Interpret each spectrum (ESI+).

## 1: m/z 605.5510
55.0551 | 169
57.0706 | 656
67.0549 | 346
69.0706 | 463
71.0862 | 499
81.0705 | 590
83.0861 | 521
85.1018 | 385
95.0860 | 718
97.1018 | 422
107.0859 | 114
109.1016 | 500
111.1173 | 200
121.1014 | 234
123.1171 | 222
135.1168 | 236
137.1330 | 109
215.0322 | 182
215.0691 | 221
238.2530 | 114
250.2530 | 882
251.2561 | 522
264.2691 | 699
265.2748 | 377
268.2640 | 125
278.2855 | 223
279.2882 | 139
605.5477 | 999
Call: Low-mass fragments fit 137.1330 C10H17+, 123.1171 C9H15+, 121.1014 C9H13+, 111.1173 C8H15+, 109.1016 C8H13+, 107.0859 C8H11+, 97.1018 C7H13+, 95.0860 C7H11+, 85.1018 C6H13+, 83.0861 C6H11+, 81.0705 C6H9+, 71.0862 C5H11+, 69.0706 C5H9+, 67.0549 C5H7+, 57.0706 C4H9+. Formula: undetermined. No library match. Elutes at 12.7 min.

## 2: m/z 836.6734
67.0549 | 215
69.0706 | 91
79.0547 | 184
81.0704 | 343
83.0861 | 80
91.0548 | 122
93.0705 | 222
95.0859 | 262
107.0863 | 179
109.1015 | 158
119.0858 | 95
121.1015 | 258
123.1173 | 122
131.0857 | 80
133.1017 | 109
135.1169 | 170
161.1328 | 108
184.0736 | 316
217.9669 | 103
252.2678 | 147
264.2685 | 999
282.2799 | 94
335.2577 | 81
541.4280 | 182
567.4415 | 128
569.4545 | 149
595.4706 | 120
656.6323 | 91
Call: Low-mass fragments fit 161.1328 C12H17+, 135.1169 C10H15+, 133.1017 C10H13+, 131.0857 C10H11+, 123.1173 C9H15+, 121.1015 C9H13+, 119.0858 C9H11+, 109.1015 C8H13+, 107.0863 C8H11+, 95.0859 C7H11+, 93.0705 C7H9+, 91.0548 C7H7+, 83.0861 C6H11+, 81.0704 C6H9+, 79.0547 C6H7+, 69.0706 C5H9+, 67.0549 C5H7+. Formula: undetermined. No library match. Elutes at 12.7 min.

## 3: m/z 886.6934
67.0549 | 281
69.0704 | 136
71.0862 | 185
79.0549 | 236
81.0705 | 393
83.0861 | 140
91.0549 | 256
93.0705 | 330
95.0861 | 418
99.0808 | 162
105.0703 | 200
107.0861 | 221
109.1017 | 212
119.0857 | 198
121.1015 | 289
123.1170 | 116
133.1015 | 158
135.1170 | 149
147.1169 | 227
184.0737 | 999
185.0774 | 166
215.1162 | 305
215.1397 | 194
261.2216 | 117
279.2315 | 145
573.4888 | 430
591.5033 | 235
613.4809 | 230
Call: Low-mass fragments fit 147.1169 C11H15+, 135.1170 C10H15+, 133.1015 C10H13+, 123.1170 C9H15+, 121.1015 C9H13+, 119.0857 C9H11+, 109.1017 C8H13+, 107.0861 C8H11+, 105.0703 C8H9+, 99.0808 C6H11O+, 95.0861 C7H11+, 93.0705 C7H9+, 91.0549 C7H7+, 83.0861 C6H11+, 81.0705 C6H9+, 79.0549 C6H7+, 71.0862 C5H11+, 69.0704 C5H9+, 67.0549 C5H7+. Possible markers: 91.0549 (benzyl or tropylium). Formula: undetermined. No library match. Elutes at 12.8 min.

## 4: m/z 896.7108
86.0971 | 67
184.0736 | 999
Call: Likely the lipid PC 44:3 (C52H98NO8P, [M+H]+). (p = 0.87). Elutes at 12.8 min.
Peak formulas, by exact mass: 184.0736: C5H15NO4P+; 86.0971: C5H12N+

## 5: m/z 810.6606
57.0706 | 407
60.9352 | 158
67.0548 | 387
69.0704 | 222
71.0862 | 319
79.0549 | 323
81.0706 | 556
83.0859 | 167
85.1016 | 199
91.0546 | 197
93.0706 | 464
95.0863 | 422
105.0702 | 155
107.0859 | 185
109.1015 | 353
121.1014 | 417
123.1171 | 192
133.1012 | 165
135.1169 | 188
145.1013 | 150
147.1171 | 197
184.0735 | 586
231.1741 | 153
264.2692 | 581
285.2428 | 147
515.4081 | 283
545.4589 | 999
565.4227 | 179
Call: Low-mass fragments fit 147.1171 C11H15+, 145.1013 C11H13+, 135.1169 C10H15+, 133.1012 C10H13+, 123.1171 C9H15+, 121.1014 C9H13+, 109.1015 C8H13+, 107.0859 C8H11+, 105.0702 C8H9+, 95.0863 C7H11+, 93.0706 C7H9+, 91.0546 C7H7+, 85.1016 C6H13+, 83.0859 C6H11+, 81.0706 C6H9+, 79.0549 C6H7+, 71.0862 C5H11+, 69.0704 C5H9+, 67.0548 C5H7+, 57.0706 C4H9+. Possible markers: 91.0546 (benzyl or tropylium). Formula: undetermined. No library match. Elutes at 12.8 min.

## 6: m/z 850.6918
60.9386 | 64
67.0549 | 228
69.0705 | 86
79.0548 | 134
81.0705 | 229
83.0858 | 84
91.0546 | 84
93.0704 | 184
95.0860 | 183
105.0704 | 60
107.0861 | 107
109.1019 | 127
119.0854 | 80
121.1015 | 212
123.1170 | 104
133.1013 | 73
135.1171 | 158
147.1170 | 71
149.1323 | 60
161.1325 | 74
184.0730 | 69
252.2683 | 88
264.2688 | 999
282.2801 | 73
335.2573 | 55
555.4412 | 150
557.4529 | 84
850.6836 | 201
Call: Best ion formula, uncertain: C54H92NO6+. (p = 0.63). Elutes at 12.9 min.
Peak formulas, by exact mass: 282.2801: C18H36NO+; 264.2688: C18H34N+; 161.1325: C12H17+; 149.1323: C11H17+; 147.1170: C11H15+; 135.1171: C10H15+; 133.1013: C10H13+; 123.1170: C9H15+; 121.1015: C9H13+; 119.0854: C9H11+; 109.1019: C8H13+; 107.0861: C8H11+; 105.0704: C8H9+; 95.0860: C7H11+; 93.0704: C7H9+; 91.0546: C7H7+; 83.0858: C6H11+; 81.0705: C6H9+; 79.0548: C6H7+; 69.0705: C5H9+; 67.0549: C5H7+

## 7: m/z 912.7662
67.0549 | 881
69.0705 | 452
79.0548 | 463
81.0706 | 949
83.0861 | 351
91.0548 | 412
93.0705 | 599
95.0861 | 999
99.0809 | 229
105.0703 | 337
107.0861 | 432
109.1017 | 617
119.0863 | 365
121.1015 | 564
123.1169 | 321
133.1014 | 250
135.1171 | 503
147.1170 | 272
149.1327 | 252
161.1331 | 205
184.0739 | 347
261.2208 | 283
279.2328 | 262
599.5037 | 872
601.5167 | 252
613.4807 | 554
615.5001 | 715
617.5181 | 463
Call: Low-mass fragments fit 161.1331 C12H17+, 149.1327 C11H17+, 147.1170 C11H15+, 135.1171 C10H15+, 133.1014 C10H13+, 123.1169 C9H15+, 121.1015 C9H13+, 119.0863 C9H11+, 109.1017 C8H13+, 107.0861 C8H11+, 105.0703 C8H9+, 99.0809 C6H11O+, 95.0861 C7H11+, 93.0705 C7H9+, 91.0548 C7H7+, 83.0861 C6H11+, 81.0706 C6H9+, 79.0548 C6H7+, 69.0705 C5H9+, 67.0549 C5H7+. Possible markers: 91.0548 (benzyl or tropylium). Formula: undetermined. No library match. Elutes at 12.9 min.

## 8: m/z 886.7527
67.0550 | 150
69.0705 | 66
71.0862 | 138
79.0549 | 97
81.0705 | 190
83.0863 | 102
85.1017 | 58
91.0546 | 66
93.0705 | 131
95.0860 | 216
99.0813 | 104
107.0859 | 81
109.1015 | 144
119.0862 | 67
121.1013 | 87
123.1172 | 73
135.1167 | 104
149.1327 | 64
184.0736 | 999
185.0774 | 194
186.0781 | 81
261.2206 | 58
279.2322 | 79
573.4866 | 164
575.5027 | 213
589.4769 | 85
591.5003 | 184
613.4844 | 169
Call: Low-mass fragments fit 149.1327 C11H17+, 123.1172 C9H15+, 121.1013 C9H13+, 119.0862 C9H11+, 109.1015 C8H13+, 107.0859 C8H11+, 99.0813 C6H11O+, 95.0860 C7H11+, 93.0705 C7H9+, 91.0546 C7H7+, 85.1017 C6H13+, 83.0863 C6H11+, 81.0705 C6H9+, 79.0549 C6H7+, 71.0862 C5H11+, 69.0705 C5H9+, 67.0550 C5H7+. Formula: undetermined. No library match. Elutes at 13.0 min.

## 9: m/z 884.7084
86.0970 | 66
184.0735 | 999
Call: Best ion formula, uncertain: C51H99NO8P+. Likely class: Glycerophospholipids. (p = 0.88). Elutes at 13.0 min.
Peak formulas, by exact mass: 184.0735: C5H15NO4P+; 86.0970: C5H12N+

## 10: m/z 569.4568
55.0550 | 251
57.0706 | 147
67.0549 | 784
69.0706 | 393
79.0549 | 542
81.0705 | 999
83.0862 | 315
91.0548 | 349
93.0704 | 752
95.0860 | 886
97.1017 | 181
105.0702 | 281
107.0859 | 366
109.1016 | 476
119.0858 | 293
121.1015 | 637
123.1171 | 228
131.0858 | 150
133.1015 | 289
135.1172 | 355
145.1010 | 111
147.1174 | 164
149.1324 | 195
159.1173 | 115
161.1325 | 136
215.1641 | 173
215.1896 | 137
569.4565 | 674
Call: Best ion formula, uncertain: C37H61O4+. (p = 0.59). Elutes at 13.1 min.
Peak formulas, by exact mass: 569.4565: precursor; 161.1325: C12H17+; 159.1173: C12H15+; 149.1324: C11H17+; 147.1174: C11H15+; 145.1010: C11H13+; 135.1172: C10H15+; 133.1015: C10H13+; 131.0858: C10H11+; 123.1171: C9H15+; 121.1015: C9H13+; 119.0858: C9H11+; 109.1016: C8H13+; 107.0859: C8H11+; 105.0702: C8H9+; 97.1017: C7H13+; 95.0860: C7H11+; 93.0704: C7H9+; 91.0548: C7H7+; 83.0862: C6H11+; 81.0705: C6H9+; 79.0549: C6H7+; 69.0706: C5H9+; 67.0549: C5H7+; 57.0706: C4H9+; 55.0550: C4H7+

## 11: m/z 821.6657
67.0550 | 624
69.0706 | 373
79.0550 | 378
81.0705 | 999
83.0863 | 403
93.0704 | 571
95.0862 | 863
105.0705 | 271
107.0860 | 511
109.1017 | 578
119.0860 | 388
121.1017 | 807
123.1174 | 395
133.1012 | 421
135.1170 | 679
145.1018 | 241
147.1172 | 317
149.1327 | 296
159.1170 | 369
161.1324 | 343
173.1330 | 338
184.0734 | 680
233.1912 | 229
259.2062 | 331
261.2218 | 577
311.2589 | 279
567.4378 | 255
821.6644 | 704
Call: Low-mass fragments fit 173.1330 C13H17+, 159.1170 C12H15+, 149.1327 C11H17+, 147.1172 C11H15+, 145.1018 C11H13+, 135.1170 C10H15+, 133.1012 C10H13+, 123.1174 C9H15+, 121.1017 C9H13+, 119.0860 C9H11+, 109.1017 C8H13+, 107.0860 C8H11+, 105.0705 C8H9+, 95.0862 C7H11+, 93.0704 C7H9+, 83.0863 C6H11+, 81.0705 C6H9+, 79.0550 C6H7+, 69.0706 C5H9+, 67.0550 C5H7+. Formula: undetermined. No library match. Elutes at 13.1 min.

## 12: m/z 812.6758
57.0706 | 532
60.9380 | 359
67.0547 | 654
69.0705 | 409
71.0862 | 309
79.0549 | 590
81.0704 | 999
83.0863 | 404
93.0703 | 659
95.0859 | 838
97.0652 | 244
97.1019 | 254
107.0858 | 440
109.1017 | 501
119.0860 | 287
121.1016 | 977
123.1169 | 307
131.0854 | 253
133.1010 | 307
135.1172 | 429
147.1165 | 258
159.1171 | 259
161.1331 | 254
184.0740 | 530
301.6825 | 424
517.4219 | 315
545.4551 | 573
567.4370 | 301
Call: Low-mass fragments fit 161.1331 C12H17+, 159.1171 C12H15+, 135.1172 C10H15+, 123.1169 C9H15+, 121.1016 C9H13+, 119.0860 C9H11+, 109.1017 C8H13+, 107.0858 C8H11+, 97.1019 C7H13+, 97.0652 C6H9O+, 95.0859 C7H11+, 93.0703 C7H9+, 83.0863 C6H11+, 81.0704 C6H9+, 79.0549 C6H7+, 71.0862 C5H11+, 69.0705 C5H9+, 67.0547 C5H7+, 57.0706 C4H9+. Formula: undetermined. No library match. Elutes at 13.1 min.

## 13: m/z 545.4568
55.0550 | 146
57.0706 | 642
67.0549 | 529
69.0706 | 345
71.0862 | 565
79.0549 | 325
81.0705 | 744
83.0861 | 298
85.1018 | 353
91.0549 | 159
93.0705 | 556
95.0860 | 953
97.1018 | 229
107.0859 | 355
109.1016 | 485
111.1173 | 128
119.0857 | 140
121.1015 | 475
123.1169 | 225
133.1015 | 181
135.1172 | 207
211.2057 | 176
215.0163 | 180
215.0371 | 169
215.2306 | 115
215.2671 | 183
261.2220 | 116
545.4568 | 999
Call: Best ion formula, uncertain: C35H61O4+. (p = 0.70). Elutes at 13.2 min.
Peak formulas, by exact mass: 545.4568: precursor; 261.2220: C18H29O+; 211.2057: C14H27O+; 135.1172: C10H15+; 133.1015: C10H13+; 123.1169: C9H15+; 121.1015: C9H13+; 119.0857: C9H11+; 111.1173: C8H15+; 109.1016: C8H13+; 107.0859: C8H11+; 97.1018: C7H13+; 95.0860: C7H11+; 93.0705: C7H9+; 91.0549: C7H7+; 85.1018: C6H13+; 83.0861: C6H11+; 81.0705: C6H9+; 79.0549: C6H7+; 71.0862: C5H11+; 69.0706: C5H9+; 67.0549: C5H7+; 57.0706: C4H9+; 55.0550: C4H7+

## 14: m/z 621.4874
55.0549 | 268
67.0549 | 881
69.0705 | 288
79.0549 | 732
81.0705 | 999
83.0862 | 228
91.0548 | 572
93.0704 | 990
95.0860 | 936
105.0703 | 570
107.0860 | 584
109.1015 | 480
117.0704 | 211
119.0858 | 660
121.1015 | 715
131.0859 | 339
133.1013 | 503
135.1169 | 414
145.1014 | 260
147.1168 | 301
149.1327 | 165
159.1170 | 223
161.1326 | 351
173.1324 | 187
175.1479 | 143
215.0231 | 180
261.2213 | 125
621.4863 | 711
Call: Low-mass fragments fit 159.1170 C12H15+, 149.1327 C11H17+, 145.1014 C11H13+, 135.1169 C10H15+, 133.1013 C10H13+, 131.0859 C10H11+, 121.1015 C9H13+, 119.0858 C9H11+, 117.0704 C9H9+, 109.1015 C8H13+, 107.0860 C8H11+, 105.0703 C8H9+, 95.0860 C7H11+, 93.0704 C7H9+, 91.0548 C7H7+, 83.0862 C6H11+, 81.0705 C6H9+, 79.0549 C6H7+, 69.0705 C5H9+, 67.0549 C5H7+, 55.0549 C4H7+. Possible markers: 91.0548 (benzyl or tropylium). Formula: undetermined. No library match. Elutes at 13.2 min.

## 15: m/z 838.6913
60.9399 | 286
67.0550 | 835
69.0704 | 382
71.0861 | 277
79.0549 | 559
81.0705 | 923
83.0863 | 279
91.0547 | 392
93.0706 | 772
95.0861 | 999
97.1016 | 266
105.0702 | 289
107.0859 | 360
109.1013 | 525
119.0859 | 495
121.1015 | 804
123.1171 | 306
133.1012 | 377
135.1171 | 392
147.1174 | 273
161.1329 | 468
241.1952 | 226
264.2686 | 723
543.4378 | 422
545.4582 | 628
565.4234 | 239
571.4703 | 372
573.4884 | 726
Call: Best ion formula, uncertain: C53H92NO6+. Elutes at 13.3 min.
Peak formulas, by exact mass: 573.4884: C37H65O4+; 545.4582: C35H61O4+; 241.1952: C18H25+; 161.1329: C12H17+; 147.1174: C11H15+; 135.1171: C10H15+; 133.1012: C10H13+; 123.1171: C9H15+; 121.1015: C9H13+; 119.0859: C9H11+; 109.1013: C8H13+; 107.0859: C8H11+; 105.0702: C8H9+; 97.1016: C7H13+; 95.0861: C7H11+; 93.0706: C7H9+; 91.0547: C7H7+; 83.0863: C6H11+; 81.0705: C6H9+; 79.0549: C6H7+; 71.0861: C5H11+; 69.0704: C5H9+; 67.0550: C5H7+

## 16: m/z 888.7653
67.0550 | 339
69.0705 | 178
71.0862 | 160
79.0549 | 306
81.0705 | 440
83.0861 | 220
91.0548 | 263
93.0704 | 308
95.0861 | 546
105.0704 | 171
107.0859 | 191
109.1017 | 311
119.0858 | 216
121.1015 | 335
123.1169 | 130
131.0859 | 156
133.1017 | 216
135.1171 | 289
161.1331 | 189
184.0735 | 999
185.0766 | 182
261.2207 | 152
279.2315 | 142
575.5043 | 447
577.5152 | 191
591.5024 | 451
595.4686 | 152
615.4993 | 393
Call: Low-mass fragments fit 161.1331 C12H17+, 135.1171 C10H15+, 133.1017 C10H13+, 131.0859 C10H11+, 123.1169 C9H15+, 121.1015 C9H13+, 119.0858 C9H11+, 109.1017 C8H13+, 107.0859 C8H11+, 105.0704 C8H9+, 95.0861 C7H11+, 93.0704 C7H9+, 91.0548 C7H7+, 83.0861 C6H11+, 81.0705 C6H9+, 79.0549 C6H7+, 71.0862 C5H11+, 69.0705 C5H9+, 67.0550 C5H7+. Possible markers: 91.0548 (benzyl or tropylium). Formula: undetermined. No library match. Elutes at 13.3 min.

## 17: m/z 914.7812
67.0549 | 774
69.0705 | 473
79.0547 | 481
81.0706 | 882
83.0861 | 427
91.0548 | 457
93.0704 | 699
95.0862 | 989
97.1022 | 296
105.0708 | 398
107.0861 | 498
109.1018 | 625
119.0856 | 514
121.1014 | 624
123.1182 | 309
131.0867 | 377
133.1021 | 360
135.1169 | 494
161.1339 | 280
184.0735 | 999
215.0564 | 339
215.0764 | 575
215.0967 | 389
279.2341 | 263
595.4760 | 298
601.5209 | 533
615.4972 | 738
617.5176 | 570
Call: Low-mass fragments fit 135.1169 C10H15+, 133.1021 C10H13+, 121.1014 C9H13+, 119.0856 C9H11+, 109.1018 C8H13+, 107.0861 C8H11+, 105.0708 C8H9+, 95.0862 C7H11+, 93.0704 C7H9+, 91.0548 C7H7+, 83.0861 C6H11+, 81.0706 C6H9+, 79.0547 C6H7+, 69.0705 C5H9+, 67.0549 C5H7+. Possible markers: 91.0548 (benzyl or tropylium). Formula: undetermined. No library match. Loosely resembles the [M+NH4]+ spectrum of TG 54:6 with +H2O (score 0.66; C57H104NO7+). The spectrum may be mixed. Elutes at 13.3 min.

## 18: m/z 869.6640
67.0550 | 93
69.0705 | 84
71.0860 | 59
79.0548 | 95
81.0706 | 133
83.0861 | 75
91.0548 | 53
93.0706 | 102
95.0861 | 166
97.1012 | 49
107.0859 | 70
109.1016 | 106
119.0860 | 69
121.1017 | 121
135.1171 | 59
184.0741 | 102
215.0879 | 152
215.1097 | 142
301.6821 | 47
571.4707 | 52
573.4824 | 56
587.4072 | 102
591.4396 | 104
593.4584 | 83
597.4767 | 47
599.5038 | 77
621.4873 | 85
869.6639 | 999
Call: Low-mass fragments fit 135.1171 C10H15+, 121.1017 C9H13+, 119.0860 C9H11+, 109.1016 C8H13+, 107.0859 C8H11+, 97.1012 C7H13+, 95.0861 C7H11+, 93.0706 C7H9+, 91.0548 C7H7+, 83.0861 C6H11+, 81.0706 C6H9+, 79.0548 C6H7+, 71.0860 C5H11+, 69.0705 C5H9+, 67.0550 C5H7+. Possible markers: 91.0548 (benzyl or tropylium). Formula: undetermined. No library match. Elutes at 13.4 min.

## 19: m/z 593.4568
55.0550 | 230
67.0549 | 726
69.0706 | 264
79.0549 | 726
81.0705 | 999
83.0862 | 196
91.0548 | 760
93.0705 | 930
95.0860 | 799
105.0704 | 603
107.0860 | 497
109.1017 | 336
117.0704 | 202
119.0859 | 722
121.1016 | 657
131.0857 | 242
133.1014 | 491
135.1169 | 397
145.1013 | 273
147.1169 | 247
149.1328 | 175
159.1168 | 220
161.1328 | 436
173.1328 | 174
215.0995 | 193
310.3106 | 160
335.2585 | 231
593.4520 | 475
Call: C39H61O4+; most likely C39H62O5 as [M+H-H2O]+. No structure assigned. (p = 0.80). Elutes at 13.4 min.
Peak formulas, by exact mass: 335.2585: C21H35O3+; 173.1328: C13H17+; 161.1328: C12H17+; 159.1168: C12H15+; 149.1328: C11H17+; 147.1169: C11H15+; 145.1013: C11H13+; 135.1169: C10H15+; 133.1014: C10H13+; 131.0857: C10H11+; 121.1016: C9H13+; 119.0859: C9H11+; 117.0704: C9H9+; 109.1017: C8H13+; 107.0860: C8H11+; 105.0704: C8H9+; 95.0860: C7H11+; 93.0705: C7H9+; 91.0548: C7H7+; 83.0862: C6H11+; 81.0705: C6H9+; 79.0549: C6H7+; 69.0706: C5H9+; 67.0549: C5H7+; 55.0550: C4H7+

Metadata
Organism: Danio rerio
Mass spectrometer: Thermo Q Exactive HF-X Orbitrap
Run details: time: 4 weeks; genotype: wild type; material: muscle; method: reversed phase C18, positive/negative switching, lipidomics; chromatography: Reversed phase; ACQUITY UPLC BEH C18 (100 x 2.1mm,1.7um)
Title: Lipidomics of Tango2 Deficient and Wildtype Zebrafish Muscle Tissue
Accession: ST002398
